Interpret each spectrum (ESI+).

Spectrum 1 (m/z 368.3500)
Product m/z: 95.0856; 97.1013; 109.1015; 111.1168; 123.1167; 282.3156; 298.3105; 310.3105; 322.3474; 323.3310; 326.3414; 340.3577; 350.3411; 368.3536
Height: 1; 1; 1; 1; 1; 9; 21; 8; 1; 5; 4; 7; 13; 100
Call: Ion formula probably C23H46NO2+. This scan alone may not settle the call. Estimated probability 0.71. tR 2103 s.
Peak formulas, by exact mass: 368.3536 C23H46NO2+ precursor; 350.3411 C23H44NO+; 340.3577 C22H46NO+; 326.3414 C21H44NO+; 323.3310 C22H43O+; 310.3105 C20H40NO+; 298.3105 C19H40NO+; 282.3156 C19H40N+; 109.1015 C8H13+; 95.0856 C7H11+

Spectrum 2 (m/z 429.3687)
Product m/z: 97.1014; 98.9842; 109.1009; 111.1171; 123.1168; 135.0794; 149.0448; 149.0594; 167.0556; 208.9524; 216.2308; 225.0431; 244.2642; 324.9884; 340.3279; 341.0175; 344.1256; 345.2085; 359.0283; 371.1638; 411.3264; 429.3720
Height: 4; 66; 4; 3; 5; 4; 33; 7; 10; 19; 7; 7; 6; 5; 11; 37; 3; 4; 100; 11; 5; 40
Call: Likely siloxane background ion. Estimated probability 0.95. tR 2109 s.

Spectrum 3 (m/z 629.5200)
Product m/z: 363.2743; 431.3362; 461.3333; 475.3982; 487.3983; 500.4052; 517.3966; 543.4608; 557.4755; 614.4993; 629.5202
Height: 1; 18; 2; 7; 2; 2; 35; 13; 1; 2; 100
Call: Likely inorganic or metal-containing ion. This scan alone may not settle the call. Estimated probability 0.78. tR 2111 s.

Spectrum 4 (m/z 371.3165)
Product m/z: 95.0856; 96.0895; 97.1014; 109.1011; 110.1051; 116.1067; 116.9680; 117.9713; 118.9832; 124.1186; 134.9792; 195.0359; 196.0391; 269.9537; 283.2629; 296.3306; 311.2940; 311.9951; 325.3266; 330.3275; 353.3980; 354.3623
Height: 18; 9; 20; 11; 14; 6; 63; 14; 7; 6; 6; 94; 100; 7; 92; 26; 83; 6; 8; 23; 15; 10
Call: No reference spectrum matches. No confident formula. Mass differences fit C2H4O2 to 311.2940. Low-mass fragments fit 109.1011 C8H13+, 97.1014 C7H13+, 95.0856 C7H11+. tR 2113 s.

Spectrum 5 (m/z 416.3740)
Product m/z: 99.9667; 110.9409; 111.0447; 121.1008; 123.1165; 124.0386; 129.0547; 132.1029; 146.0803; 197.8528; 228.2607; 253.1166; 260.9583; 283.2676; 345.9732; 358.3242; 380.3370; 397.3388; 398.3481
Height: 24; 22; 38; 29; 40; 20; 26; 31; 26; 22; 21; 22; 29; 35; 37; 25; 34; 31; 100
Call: Ion formula probably C24H50NO4+. tR 2114 s.

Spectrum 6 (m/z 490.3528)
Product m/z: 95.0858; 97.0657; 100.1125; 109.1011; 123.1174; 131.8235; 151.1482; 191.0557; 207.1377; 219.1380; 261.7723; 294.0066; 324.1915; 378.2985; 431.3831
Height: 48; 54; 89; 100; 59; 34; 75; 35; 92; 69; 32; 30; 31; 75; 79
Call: Ion formula probably C29H48NO5+. This scan alone may not settle the call. Estimated probability 0.73. tR 2116 s.
Peak formulas, by exact mass: 378.2985 C23H40NO3+; 219.1380 C14H19O2+; 207.1377 C13H19O2+; 151.1482 C11H19+; 123.1174 C9H15+; 109.1011 C8H13+; 100.1125 C6H14N+; 97.0657 C6H9O+; 95.0858 C7H11+

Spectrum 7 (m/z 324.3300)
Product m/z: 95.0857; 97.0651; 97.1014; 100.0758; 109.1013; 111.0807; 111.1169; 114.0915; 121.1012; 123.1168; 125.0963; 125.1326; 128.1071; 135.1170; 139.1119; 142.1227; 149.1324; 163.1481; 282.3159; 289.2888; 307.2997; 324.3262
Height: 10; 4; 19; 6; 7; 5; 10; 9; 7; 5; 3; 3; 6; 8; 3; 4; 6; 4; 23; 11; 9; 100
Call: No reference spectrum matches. No confident formula. Low-mass fragments fit 123.1168 C9H15+, 121.1012 C9H13+, 111.1169 C8H15+, 109.1013 C8H13+, 97.1014 C7H13+, 95.0857 C7H11+. tR 2120 s.

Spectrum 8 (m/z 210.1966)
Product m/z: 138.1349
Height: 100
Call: Ion formula C12H24N3+; adduct and structure open. This scan alone may not settle the call. Some main peaks are unassigned, so the spectrum may be mixed. tR 2131 s.

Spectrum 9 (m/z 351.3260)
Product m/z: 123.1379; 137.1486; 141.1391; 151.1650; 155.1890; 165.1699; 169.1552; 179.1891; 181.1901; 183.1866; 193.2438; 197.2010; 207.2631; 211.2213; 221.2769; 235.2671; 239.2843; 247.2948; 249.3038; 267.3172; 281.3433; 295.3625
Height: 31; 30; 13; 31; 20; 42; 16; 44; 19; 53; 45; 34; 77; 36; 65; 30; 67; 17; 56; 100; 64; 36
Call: Ion formula C23H43O2+; adduct and structure open. This scan alone may not settle the call. Some main peaks are unassigned, so the spectrum may be mixed. tR 2137 s.

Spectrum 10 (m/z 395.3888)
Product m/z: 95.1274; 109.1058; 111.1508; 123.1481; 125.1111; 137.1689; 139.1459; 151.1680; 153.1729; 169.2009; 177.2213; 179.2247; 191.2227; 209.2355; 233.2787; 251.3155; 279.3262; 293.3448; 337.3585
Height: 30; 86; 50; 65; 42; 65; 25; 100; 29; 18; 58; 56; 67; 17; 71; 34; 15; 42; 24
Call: Ion formula C26H51O2+; adduct and structure open. This scan alone may not settle the call. Some main peaks are unassigned, so the spectrum may be mixed. tR 2138 s.

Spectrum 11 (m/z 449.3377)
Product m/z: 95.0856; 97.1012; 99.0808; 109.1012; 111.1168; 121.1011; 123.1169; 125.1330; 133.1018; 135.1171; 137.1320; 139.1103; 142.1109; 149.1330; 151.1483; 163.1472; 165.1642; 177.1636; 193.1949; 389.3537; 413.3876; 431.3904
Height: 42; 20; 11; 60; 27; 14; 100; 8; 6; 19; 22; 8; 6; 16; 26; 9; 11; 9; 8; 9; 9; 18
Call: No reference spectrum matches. Formula candidates: C26H45N2O4+ (88% of fragment height); C31H45O2+ (85% of fragment height); C24H50O5P+ (88% of fragment height). Low-mass fragments fit 165.1642 C12H21+, 151.1483 C11H19+, 149.1330 C11H17+, 135.1171 C10H15+, 133.1018 C10H13+, 125.1330 C9H17+, 123.1169 C9H15+, 121.1011 C9H13+, 111.1168 C8H15+, 109.1012 C8H13+, 97.1012 C7H13+, 95.0856 C7H11+. tR 2146 s.

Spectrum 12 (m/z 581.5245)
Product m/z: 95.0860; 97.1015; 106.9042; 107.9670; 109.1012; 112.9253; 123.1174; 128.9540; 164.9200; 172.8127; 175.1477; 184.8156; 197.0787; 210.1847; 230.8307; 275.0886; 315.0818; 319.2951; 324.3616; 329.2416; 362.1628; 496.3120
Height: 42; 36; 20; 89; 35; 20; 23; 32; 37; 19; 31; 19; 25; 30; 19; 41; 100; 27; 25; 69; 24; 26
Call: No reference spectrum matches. No confident formula. Low-mass fragments fit 123.1174 C9H15+, 109.1012 C8H13+, 97.1015 C7H13+, 95.0860 C7H11+. tR 2150 s.

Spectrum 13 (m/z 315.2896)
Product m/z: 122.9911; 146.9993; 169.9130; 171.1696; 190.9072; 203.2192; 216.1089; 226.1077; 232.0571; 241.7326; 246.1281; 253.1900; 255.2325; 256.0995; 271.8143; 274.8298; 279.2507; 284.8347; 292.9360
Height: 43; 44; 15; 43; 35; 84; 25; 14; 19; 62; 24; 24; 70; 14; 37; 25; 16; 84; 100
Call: Ion formula C19H39O3+; adduct and structure open. This scan alone may not settle the call. Some main peaks are unassigned, so the spectrum may be mixed. tR 2155 s.

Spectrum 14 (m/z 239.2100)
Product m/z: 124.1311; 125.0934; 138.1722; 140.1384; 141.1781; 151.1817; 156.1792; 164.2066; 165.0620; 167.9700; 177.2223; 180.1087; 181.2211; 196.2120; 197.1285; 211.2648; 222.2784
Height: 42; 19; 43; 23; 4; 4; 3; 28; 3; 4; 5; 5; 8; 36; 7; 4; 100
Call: Ion formula C14H27N2O+; adduct and structure open. This scan alone may not settle the call. Some main peaks are unassigned, so the spectrum may be mixed. tR 2165 s.

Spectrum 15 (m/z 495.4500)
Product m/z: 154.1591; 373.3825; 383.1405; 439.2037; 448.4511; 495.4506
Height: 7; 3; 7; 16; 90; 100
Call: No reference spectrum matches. Formula candidates: C30H59N2O3+ (77% of fragment height). Low-mass fragments fit 154.1591 C10H20N+. tR 2165 s.

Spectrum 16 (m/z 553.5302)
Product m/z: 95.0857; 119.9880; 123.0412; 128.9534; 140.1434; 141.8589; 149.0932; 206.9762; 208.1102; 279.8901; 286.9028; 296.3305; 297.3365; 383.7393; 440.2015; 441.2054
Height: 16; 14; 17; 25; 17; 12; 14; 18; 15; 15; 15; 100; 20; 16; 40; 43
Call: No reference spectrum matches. No confident formula. Low-mass fragments fit 140.1434 C9H18N+, 95.0857 C7H11+. tR 2169 s.

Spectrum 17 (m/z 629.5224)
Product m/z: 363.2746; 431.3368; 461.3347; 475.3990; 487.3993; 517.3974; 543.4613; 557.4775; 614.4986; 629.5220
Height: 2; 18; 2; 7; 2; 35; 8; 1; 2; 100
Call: Likely inorganic or metal-containing ion. This scan alone may not settle the call. Estimated probability 0.73. tR 2176 s.

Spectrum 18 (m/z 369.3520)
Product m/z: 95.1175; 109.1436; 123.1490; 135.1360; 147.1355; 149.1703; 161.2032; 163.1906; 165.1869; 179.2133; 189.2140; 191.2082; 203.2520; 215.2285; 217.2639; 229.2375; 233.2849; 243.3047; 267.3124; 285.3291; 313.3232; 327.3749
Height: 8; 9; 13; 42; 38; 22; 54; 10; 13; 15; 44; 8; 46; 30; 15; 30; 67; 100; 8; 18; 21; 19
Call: Ion formula C27H45+; adduct and structure open. This scan alone may not settle the call. Some main peaks are unassigned, so the spectrum may be mixed. tR 2177 s.

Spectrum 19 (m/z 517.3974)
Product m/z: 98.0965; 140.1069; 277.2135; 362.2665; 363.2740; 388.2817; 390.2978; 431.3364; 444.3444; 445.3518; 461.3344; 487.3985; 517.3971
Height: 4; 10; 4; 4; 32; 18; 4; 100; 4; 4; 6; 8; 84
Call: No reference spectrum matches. Formula candidates: C26H53N4O6+ (97% of fragment height). tR 2192 s.

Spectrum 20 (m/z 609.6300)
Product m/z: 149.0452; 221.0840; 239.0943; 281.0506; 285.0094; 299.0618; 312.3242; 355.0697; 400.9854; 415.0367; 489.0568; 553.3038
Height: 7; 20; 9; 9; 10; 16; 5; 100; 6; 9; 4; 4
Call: Likely siloxane background ion. Estimated probability 0.95. tR 2200 s.

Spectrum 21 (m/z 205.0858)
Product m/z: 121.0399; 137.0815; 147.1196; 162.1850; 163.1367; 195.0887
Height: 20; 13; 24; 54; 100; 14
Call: Ion formula probably C12H13O3+. This scan alone may not settle the call. Some main peaks are unassigned, so the spectrum may be mixed. tR 2203 s.

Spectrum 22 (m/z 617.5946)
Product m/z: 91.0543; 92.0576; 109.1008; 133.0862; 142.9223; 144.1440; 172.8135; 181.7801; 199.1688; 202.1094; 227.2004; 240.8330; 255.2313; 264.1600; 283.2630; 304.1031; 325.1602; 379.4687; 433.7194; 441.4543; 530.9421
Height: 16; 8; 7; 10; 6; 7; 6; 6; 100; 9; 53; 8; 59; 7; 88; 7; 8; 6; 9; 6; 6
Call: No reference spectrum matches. Formula candidates: C40H77N2O2+ (69% of fragment height). Low-mass fragments fit 91.0543 C7H7+. tR 2208 s.

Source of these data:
Species: Homo sapiens
Mass spectrometer: LTQ Orbitrap Velos
Treatment: icMERS-CoV infection
Method: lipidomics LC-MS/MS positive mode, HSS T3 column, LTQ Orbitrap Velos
Material: primary human airway epithelial cells
Time: 0 h
Data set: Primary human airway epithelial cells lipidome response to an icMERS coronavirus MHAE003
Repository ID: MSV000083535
